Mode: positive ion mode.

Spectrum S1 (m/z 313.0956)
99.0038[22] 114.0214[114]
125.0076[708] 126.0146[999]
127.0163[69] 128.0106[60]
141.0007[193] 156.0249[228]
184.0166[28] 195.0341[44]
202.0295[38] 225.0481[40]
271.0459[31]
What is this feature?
Candidate ion formulas, none certain: C12H17N4O4S+, score 0.16. Retention time: 4.1 min.

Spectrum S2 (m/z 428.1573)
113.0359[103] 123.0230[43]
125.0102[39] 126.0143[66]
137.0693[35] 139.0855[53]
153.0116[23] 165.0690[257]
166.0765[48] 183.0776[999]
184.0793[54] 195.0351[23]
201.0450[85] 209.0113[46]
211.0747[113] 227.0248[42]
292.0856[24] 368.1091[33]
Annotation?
Unassigned. Retention time: 3.9 min.

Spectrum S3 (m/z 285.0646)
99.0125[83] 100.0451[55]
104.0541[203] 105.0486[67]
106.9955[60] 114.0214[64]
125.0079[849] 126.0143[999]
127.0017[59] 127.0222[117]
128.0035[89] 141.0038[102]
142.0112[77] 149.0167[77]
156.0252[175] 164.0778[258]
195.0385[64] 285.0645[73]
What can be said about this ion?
Candidate ion formulas, none certain: C10H13N4O4S+, score 0.46; C6H19N2NaO5PS+, score 0.09. Retention time: 3.3 min.

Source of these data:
Source given for the study: animalia
MS platform: maXis
Preparation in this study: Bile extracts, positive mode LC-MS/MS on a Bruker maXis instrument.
Material: bile
Method: positive mode LC-MS/MS, maXis
Data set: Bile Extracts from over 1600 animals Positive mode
